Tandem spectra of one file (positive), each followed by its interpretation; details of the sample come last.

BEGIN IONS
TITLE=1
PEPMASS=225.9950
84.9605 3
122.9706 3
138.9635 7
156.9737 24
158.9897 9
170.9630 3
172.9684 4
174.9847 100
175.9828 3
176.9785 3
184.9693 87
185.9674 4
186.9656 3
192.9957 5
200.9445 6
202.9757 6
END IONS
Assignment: Likely inorganic or metal-containing ion. Eluted at 3.8 min.

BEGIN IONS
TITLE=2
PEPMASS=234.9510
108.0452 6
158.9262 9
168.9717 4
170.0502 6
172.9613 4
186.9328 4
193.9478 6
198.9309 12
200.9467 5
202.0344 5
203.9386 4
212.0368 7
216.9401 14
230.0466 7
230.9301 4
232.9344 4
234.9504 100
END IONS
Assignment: Likely inorganic or metal-containing ion. Eluted at 3.8 min.

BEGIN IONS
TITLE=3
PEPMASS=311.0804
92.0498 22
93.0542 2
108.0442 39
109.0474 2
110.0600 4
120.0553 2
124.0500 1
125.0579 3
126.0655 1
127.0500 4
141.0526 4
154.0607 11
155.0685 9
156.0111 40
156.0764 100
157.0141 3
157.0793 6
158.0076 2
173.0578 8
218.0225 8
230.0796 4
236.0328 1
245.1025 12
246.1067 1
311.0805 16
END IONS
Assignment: Likely Sulfadimethoxine, COc1cc(NS(=O)(=O)c2ccc(N)cc2)nc(OC)n1 (C12H14N4O4S, [M+H]+). Eluted at 3.8 min.
Peak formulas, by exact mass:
  92.0498: C6H6N+ (piece *c1ccc(N)cc1)
  108.0442: C6H6NO+
  154.0607: C6H8N3O2+ (piece *Nc1cc(OC)nc(OC)n1)
  156.0111: C6H6NO2S+ (piece *S(=O)(=O)c1ccc(N)cc1)
  156.0764: C6H10N3O2+ (piece *Nc1cc(OC)nc(OC)n1)
  218.0225: C6H8N3O4S+ (piece *S(=O)(=O)Nc1cc(OC)nc(OC)n1)
  245.1025: C12H13N4O2+ (H2O2S lost)
  311.0805: precursor
Chance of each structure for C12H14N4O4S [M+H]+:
  79% Sulfadimethoxine, COc1cc(NS(=O)(=O)c2ccc(N)cc2)nc(OC)n1
  9% sulphamoprine, COc1cc(OC)nc(NS(=O)(=O)c2ccc(N)cc2)n1
  5% Sulfadoxine, COc1ncnc(NS(=O)(=O)c2ccc(N)cc2)c1OC
  7% something else

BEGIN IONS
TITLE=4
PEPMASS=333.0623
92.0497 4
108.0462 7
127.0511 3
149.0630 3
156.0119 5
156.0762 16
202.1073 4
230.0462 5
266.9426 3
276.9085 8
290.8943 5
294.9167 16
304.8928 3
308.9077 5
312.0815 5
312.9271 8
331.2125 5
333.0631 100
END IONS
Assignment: Composition C12H14N4NaO4S+; not identified further. Eluted at 3.8 min.

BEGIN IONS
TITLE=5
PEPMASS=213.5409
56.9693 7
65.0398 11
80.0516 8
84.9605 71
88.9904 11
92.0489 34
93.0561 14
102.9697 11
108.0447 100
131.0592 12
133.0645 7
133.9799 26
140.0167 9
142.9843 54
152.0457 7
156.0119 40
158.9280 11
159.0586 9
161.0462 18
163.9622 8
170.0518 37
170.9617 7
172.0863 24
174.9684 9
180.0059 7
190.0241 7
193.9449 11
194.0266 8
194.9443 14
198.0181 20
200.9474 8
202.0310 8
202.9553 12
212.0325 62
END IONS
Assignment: No confident formula. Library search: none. Eluted at 3.8 min.

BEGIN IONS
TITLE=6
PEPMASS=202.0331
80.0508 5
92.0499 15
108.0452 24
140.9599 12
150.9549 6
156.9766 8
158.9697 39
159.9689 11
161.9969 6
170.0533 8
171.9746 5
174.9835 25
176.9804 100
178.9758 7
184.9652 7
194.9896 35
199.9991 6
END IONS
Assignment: Likely inorganic or metal-containing ion. Eluted at 3.8 min.

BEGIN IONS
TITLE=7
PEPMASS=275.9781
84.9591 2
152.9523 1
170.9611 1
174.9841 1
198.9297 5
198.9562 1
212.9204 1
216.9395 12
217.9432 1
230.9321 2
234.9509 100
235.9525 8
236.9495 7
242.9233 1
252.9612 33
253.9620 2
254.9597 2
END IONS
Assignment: Likely inorganic or metal-containing ion. Eluted at 3.9 min.

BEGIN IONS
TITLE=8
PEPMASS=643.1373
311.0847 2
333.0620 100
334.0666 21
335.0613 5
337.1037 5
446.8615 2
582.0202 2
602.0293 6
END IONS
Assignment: Tentative composition C24H28N8NaO8S2+. Eluted at 3.9 min.

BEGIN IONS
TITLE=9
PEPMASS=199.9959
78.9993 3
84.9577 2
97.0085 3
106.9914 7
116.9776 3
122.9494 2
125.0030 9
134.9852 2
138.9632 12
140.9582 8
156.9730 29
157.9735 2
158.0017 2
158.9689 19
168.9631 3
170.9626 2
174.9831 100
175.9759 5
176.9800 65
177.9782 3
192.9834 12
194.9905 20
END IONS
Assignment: Likely inorganic or metal-containing ion. Eluted at 3.9 min.

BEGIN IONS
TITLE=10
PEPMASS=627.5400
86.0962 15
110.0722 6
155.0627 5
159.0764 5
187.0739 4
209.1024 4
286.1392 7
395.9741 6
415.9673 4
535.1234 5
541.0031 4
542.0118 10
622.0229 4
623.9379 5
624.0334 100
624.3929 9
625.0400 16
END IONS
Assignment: No confident formula. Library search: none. Eluted at 4.0 min.

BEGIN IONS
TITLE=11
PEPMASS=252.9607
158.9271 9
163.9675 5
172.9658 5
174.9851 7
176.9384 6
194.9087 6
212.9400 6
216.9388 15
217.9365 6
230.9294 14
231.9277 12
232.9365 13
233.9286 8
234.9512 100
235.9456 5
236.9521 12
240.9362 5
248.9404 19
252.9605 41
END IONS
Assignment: Likely inorganic or metal-containing ion. Eluted at 4.0 min.

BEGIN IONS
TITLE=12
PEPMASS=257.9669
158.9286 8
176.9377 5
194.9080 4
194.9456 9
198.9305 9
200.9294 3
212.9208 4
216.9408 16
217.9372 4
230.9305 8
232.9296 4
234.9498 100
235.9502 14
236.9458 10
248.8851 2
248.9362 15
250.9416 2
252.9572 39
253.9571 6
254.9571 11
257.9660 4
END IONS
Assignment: Likely inorganic or metal-containing ion. Eluted at 4.2 min.

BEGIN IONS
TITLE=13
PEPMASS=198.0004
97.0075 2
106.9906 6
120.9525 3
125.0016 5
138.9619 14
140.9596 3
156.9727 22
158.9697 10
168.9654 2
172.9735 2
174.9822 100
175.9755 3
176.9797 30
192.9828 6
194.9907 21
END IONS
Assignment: Likely inorganic or metal-containing ion. Eluted at 4.3 min.

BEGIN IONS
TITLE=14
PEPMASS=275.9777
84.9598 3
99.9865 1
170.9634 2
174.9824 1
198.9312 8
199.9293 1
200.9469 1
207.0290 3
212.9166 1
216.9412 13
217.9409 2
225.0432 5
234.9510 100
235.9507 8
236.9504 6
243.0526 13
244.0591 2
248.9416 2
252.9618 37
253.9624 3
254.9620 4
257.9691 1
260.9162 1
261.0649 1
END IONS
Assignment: Likely inorganic or metal-containing ion. Eluted at 4.4 min.

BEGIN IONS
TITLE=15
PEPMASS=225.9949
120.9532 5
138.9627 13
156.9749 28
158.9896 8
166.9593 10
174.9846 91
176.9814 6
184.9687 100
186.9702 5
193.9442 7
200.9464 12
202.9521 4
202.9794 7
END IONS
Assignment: Likely inorganic or metal-containing ion. Eluted at 4.4 min.

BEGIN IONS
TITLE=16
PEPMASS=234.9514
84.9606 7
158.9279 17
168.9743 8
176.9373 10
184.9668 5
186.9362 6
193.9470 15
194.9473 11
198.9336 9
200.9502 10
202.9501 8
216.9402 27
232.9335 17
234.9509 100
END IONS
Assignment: Likely inorganic or metal-containing ion. Eluted at 4.5 min.

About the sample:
Sample origin: Mus musculus
Acquired on: impact
Study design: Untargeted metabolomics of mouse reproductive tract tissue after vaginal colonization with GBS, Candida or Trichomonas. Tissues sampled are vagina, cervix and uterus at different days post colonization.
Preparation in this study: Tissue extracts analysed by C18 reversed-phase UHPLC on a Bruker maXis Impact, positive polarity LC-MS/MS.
This injection: method: C18 RP-UHPLC positive maXis Impact; material: vagina; treatment: GBS colonization
